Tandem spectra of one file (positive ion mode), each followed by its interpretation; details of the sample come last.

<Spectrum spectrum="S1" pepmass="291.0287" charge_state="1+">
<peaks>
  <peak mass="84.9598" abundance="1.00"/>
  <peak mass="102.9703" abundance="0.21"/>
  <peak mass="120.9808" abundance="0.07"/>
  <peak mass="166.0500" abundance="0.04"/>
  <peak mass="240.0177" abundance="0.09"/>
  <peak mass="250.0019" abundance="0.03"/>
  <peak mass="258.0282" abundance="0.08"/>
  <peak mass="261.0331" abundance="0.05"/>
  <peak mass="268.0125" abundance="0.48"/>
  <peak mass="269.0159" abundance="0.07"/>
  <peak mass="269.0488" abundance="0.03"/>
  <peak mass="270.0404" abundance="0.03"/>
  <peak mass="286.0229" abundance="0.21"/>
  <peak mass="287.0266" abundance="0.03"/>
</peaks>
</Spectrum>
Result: Reads as calcium adduct ion (CaC11H11N2O5+). Estimated probability 0.65. tR 152 s.

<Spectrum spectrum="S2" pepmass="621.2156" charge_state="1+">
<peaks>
  <peak mass="89.0608" abundance="0.04"/>
  <peak mass="113.0223" abundance="0.05" assignment="C5H5O3+"/>
  <peak mass="127.0402" abundance="0.03"/>
  <peak mass="140.0683" abundance="0.08"/>
  <peak mass="185.0422" abundance="0.07" assignment="C6H10NaO5+"/>
  <peak mass="201.0367" abundance="0.11" assignment="C6H10NaO6+"/>
  <peak mass="203.0556" abundance="0.10" assignment="C8H11O6+"/>
  <peak mass="232.0705" abundance="0.46" assignment="C11H13NaO4+•"/>
  <peak mass="233.0772" abundance="0.16" assignment="C11H14NaO4+"/>
  <peak mass="287.0544" abundance="0.20"/>
  <peak mass="288.0621" abundance="0.04"/>
  <peak mass="411.1407" abundance="0.20" assignment="C21H24NaO7+"/>
  <peak mass="412.1525" abundance="0.04"/>
  <peak mass="621.2147" abundance="1.00" assignment="C28H38NaO14+ (precursor)"/>
</peaks>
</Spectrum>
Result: Likely formula C28H38O14 ([M+Na]+, ion C28H38NaO14+). A better scan would help confirm this. Estimated probability 0.92. tR 150 s.
Possible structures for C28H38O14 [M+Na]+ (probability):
- COc1cc(C(OC2OC(CO)C(O)C(O)C2O)C(CO)Oc2c(OC)cc(C=CCO)cc2OC)cc(OC)c1O: 7%
- COc1cc(C(O)C(COC2OC(CO)C(O)C(O)C2O)Oc2c(OC)cc(CC=CO)cc2OC)cc(OC)c1O: 7%
- other: 86%

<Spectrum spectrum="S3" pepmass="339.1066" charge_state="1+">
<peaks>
  <peak mass="145.0284" abundance="0.20" assignment="C9H5O2+ (loss of C7H14O6)"/>
  <peak mass="146.0318" abundance="0.02"/>
  <peak mass="147.0440" abundance="0.03"/>
  <peak mass="160.0755" abundance="0.05"/>
  <peak mass="177.0546" abundance="1.00" assignment="C10H9O3+ (loss of C6H10O5)"/>
  <peak mass="178.0581" abundance="0.14"/>
</peaks>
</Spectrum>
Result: Tentative composition C16H19O8+. Likely class: Cinnamic acids and derivatives. Estimated probability 0.79. tR 156 s.

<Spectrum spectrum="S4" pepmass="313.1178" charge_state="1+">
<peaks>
  <peak mass="91.0543" abundance="0.03"/>
  <peak mass="93.0699" abundance="0.07" assignment="C7H9+"/>
  <peak mass="103.0541" abundance="0.03"/>
  <peak mass="121.0648" abundance="1.00" assignment="C8H9O+ (loss of C9H8N2O3)"/>
  <peak mass="122.0681" abundance="0.09"/>
  <peak mass="148.0756" abundance="0.05" assignment="C9H10NO+ (loss of C8H7NO3)"/>
  <peak mass="166.0498" abundance="0.05" assignment="C8H8NO3+ (loss of C9H9NO)"/>
  <peak mass="193.0607" abundance="0.31" assignment="C9H9N2O3+ (loss of C8H8O)"/>
  <peak mass="194.0641" abundance="0.04"/>
  <peak mass="270.1598" abundance="0.05"/>
  <peak mass="285.1228" abundance="0.04"/>
  <peak mass="313.1178" abundance="0.33" assignment="C17H17N2O4+ (precursor)"/>
</peaks>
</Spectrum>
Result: Likely formula C17H16N2O4 ([M+H]+, ion C17H17N2O4+). A better scan would help confirm this. Estimated probability 0.81. tR 155 s.
Possible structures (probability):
- O=C1COc2cc(C(=O)NC3CCCc4occc43)ccc2N1 as [M+H]+: 9%
- Miraxanthin-III, O=C(O)C1=CC(=CC=NCCc2ccc(O)cc2)CC(C(=O)O)N1 as [M+H-H2O]+: 4%
- O=C(C=Cc1ccc([N+](=O)[O-])cc1)NCCc1ccc(O)cc1 as [M+H]+: 3%
- other: 84%

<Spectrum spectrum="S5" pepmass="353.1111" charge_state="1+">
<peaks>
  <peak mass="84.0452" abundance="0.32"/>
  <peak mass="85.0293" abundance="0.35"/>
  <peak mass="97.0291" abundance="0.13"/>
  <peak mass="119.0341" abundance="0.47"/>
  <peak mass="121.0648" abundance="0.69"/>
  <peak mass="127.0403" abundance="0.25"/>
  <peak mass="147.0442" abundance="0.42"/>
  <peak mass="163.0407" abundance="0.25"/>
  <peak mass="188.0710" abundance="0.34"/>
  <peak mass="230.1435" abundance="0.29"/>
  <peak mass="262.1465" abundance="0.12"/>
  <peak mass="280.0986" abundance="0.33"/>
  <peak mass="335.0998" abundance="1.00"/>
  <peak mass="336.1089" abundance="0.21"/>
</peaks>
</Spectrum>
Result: Precursor loses H2O to 335.0998. Fragments with one fitting formula: 97.0291 C5H5O2+, 85.0293 C4H5O2+, 84.0452 C4H6NO+. Possible markers: 84.0452 (glutamate or glutamine fragment). Formula candidates: C17H18N2NaO5+ 0.15; C14H22KN2O6+ 0.08. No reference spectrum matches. tR 156 s.

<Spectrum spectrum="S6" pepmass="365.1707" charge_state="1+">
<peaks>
  <peak mass="85.0285" abundance="0.07" assignment="C4H5O2+"/>
  <peak mass="152.0707" abundance="0.21" assignment="C8H10NO2+"/>
  <peak mass="166.0863" abundance="0.32" assignment="C9H12NO2+ (loss of C9H13NO4)"/>
  <peak mass="167.0899" abundance="0.03"/>
  <peak mass="194.0812" abundance="1.00" assignment="C10H12NO3+ (loss of C8H13NO3)"/>
  <peak mass="195.0845" abundance="0.13"/>
  <peak mass="212.0918" abundance="0.81" assignment="C10H14NO4+ (loss of C8H11NO2)"/>
  <peak mass="213.0950" abundance="0.11"/>
  <peak mass="241.0965" abundance="0.04"/>
  <peak mass="255.1127" abundance="0.22" assignment="C15H15N2O2+ (loss of C3H10O4)"/>
  <peak mass="256.1163" abundance="0.04"/>
  <peak mass="283.1071" abundance="0.05" assignment="C16H15N2O3+ (loss of C2H10O3)"/>
  <peak mass="301.1175" abundance="0.06" assignment="C16H17N2O4+ (loss of C2H8O2)"/>
  <peak mass="334.0614" abundance="0.02"/>
</peaks>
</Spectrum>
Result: Tentative composition C18H25N2O6+. Estimated probability 0.84. tR 149 s.

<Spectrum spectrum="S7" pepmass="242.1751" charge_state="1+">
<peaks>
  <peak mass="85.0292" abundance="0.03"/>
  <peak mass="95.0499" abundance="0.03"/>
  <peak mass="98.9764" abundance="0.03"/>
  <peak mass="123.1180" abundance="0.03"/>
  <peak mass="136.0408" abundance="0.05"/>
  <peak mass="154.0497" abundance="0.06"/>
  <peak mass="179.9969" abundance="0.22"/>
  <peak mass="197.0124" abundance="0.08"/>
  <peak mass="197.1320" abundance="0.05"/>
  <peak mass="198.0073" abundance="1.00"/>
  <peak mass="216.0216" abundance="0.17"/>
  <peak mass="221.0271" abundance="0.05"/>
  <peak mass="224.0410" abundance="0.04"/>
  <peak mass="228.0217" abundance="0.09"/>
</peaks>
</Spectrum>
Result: Tentative composition C13H24NO3+. Much of the strong signal is not assigned to this ion. tR 152 s.

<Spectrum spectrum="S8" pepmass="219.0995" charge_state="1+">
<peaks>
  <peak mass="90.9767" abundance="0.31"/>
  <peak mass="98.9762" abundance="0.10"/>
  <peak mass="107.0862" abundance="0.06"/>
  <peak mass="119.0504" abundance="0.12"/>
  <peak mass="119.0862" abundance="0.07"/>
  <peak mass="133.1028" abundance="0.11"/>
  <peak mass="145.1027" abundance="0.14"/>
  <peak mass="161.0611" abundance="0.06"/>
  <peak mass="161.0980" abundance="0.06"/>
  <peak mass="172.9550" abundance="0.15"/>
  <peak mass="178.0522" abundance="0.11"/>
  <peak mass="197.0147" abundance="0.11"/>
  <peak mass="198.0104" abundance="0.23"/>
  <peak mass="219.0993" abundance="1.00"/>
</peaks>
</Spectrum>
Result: The ion is C11H16NaO3+. This ion alone may not settle the call. tR 151 s.

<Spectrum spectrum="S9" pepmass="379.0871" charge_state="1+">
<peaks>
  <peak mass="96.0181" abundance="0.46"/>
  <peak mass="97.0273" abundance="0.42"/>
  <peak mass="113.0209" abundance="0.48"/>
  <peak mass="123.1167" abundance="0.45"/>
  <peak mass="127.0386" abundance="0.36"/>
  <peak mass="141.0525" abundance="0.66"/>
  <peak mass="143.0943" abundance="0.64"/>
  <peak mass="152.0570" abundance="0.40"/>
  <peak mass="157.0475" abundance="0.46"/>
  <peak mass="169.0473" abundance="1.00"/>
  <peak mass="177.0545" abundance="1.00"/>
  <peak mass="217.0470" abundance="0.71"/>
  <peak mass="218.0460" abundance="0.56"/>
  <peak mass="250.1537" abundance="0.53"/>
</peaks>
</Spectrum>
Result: Fragments with one fitting formula: 123.1167 C9H15+. No formula scored well. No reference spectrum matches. tR 147 s.

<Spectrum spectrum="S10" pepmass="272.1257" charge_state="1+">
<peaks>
  <peak mass="75.0442" abundance="0.06" assignment="C3H7O2+ (loss of C11H12NNaO)"/>
  <peak mass="84.9607" abundance="0.03"/>
  <peak mass="85.0294" abundance="0.04" assignment="C4H5O2+ (loss of C10H14NNaO)"/>
  <peak mass="93.0709" abundance="0.03" assignment="C7H9+ (loss of C7H10NNaO3)"/>
  <peak mass="105.0709" abundance="0.03" assignment="C8H9+ (loss of C6H10NNaO3)"/>
  <peak mass="121.0647" abundance="0.25" assignment="C8H9O+ (loss of C6H10NNaO2)"/>
  <peak mass="133.1025" abundance="0.03"/>
  <peak mass="176.9413" abundance="0.03"/>
  <peak mass="204.9362" abundance="0.04"/>
  <peak mass="232.9280" abundance="0.12"/>
  <peak mass="250.9390" abundance="0.06"/>
  <peak mass="254.1158" abundance="0.06" assignment="C14H17NNaO2+ (loss of H2O)"/>
  <peak mass="256.2310" abundance="0.03"/>
  <peak mass="272.1252" abundance="1.00" assignment="C14H19NNaO3+ (precursor)"/>
</peaks>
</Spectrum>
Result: Likely formula C14H19NO3 ([M+Na]+, ion C14H19NNaO3+). Estimated probability 0.79. tR 156 s.

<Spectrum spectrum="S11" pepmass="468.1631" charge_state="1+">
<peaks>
  <peak mass="85.0294" abundance="0.01" assignment="C4H5O2+"/>
  <peak mass="109.1018" abundance="0.01" assignment="C8H13+"/>
  <peak mass="140.0696" abundance="0.01" assignment="C7H10NO2+"/>
  <peak mass="164.1092" abundance="0.01"/>
  <peak mass="181.1336" abundance="0.01"/>
  <peak mass="185.0444" abundance="0.01" assignment="C8H9O5+"/>
  <peak mass="306.1093" abundance="0.10" assignment="C17H17NNaO3+ (loss of C6H10O5)"/>
  <peak mass="307.1175" abundance="0.03" assignment="C16H19O6+ (loss of C7H8NNaO2)"/>
  <peak mass="307.1562" abundance="0.02"/>
  <peak mass="468.1629" abundance="1.00" assignment="C23H27NNaO8+ (precursor)"/>
</peaks>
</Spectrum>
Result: Likely formula C23H27NO8 ([M+Na]+, ion C23H27NNaO8+). Estimated probability 0.82. tR 149 s.
Possible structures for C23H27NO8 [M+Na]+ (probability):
- O=C(C=Cc1ccc(OC2OC(CO)C(O)C(O)C2O)cc1)NCCc1ccc(O)cc1: 24%
- O=C(C=Cc1ccc(O)cc1)NCCc1ccc(OC2OC(CO)C(O)C(O)C2O)cc1: 17%
- O=C(c1ccc(-c2ccc(OC3OC(CO)C(O)C(O)C3O)cc2)cc1)N1CCOCC1: 6%
- O=C(C=Cc1ccc(O)c(OC2OC(CO)C(O)C(O)C2O)c1)NCCc1ccccc1 (in silico): 3%
- other: 50%

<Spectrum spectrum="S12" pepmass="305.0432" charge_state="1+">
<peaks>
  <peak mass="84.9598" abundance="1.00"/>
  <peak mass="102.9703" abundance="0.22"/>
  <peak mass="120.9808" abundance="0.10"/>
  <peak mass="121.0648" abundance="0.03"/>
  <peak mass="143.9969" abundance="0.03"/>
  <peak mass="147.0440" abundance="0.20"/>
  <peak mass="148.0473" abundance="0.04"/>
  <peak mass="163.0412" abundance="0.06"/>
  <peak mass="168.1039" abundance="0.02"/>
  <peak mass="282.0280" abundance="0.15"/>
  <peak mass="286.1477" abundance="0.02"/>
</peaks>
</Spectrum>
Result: Likely inorganic or metal-containing ion. Estimated probability 0.80. tR 145 s.

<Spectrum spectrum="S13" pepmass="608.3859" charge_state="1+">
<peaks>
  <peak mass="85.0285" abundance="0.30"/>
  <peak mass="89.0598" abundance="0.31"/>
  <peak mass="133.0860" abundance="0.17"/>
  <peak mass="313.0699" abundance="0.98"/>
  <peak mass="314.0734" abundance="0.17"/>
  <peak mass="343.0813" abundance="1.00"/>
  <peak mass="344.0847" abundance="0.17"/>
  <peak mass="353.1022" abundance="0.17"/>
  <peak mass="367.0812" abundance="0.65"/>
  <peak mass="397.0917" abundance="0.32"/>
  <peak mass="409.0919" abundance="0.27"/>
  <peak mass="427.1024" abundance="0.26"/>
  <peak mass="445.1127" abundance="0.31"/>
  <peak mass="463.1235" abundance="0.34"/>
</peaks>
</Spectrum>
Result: Tentative composition C26H58NO14+. A better scan would help confirm this. Much of the strong signal is not assigned to this ion. tR 148 s.

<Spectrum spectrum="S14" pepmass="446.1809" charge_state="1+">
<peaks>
  <peak mass="119.0492" abundance="0.03"/>
  <peak mass="121.0648" abundance="0.16" assignment="C8H9O+"/>
  <peak mass="147.0441" abundance="1.00" assignment="C9H7O2+"/>
  <peak mass="148.0474" abundance="0.12"/>
  <peak mass="284.1277" abundance="0.55" assignment="C17H18NO3+ (loss of C6H10O5)"/>
  <peak mass="285.1310" abundance="0.12"/>
  <peak mass="446.1806" abundance="0.05" assignment="C23H28NO8+ (precursor)"/>
</peaks>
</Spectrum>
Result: [M+H]+ of C23H27NO8; a weak lead is O=C(C=Cc1ccc(OC2OC(CO)C(O)C(O)C2O)cc1)NCCc1ccc(O)cc1 or something close to it. Estimated probability 0.52. tR 145 s.
Possible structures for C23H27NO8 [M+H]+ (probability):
- O=C(C=Cc1ccc(O)cc1)NCCc1ccc(OC2OC(CO)C(O)C(O)C2O)cc1: 30%
- O=C(C=Cc1ccc(OC2OC(CO)C(O)C(O)C2O)cc1)NCCc1ccc(O)cc1: 30%
- other: 40%

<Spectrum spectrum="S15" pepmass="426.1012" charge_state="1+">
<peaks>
  <peak mass="85.0285" abundance="0.07" assignment="C4H5O2+"/>
  <peak mass="97.0286" abundance="0.03"/>
  <peak mass="111.0053" abundance="0.04" assignment="C3H4NaO3+"/>
  <peak mass="127.0388" abundance="0.02"/>
  <peak mass="176.0319" abundance="1.00" assignment="C7H7NNaO3+"/>
  <peak mass="177.0353" abundance="0.09"/>
  <peak mass="185.0420" abundance="0.30" assignment="C6H10NaO5+"/>
  <peak mass="186.0458" abundance="0.02"/>
  <peak mass="246.0376" abundance="0.02"/>
  <peak mass="338.0842" abundance="0.23" assignment="C13H17NNaO8+ (loss of C3H4O3)"/>
  <peak mass="339.0878" abundance="0.05"/>
  <peak mass="426.1006" abundance="0.60" assignment="C16H21NNaO11+ (precursor)"/>
</peaks>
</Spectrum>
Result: Likely formula C16H21NO11 ([M+Na]+, ion C16H21NNaO11+). Estimated probability 0.82. tR 153 s.

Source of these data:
Source: Zea mays with Bacillus subtilis
Acquired on: Q-Exactive
Preparation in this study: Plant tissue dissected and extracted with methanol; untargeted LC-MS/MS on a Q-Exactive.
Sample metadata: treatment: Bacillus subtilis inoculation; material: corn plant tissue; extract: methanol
Data set: Corn-Bacillus Interaction V
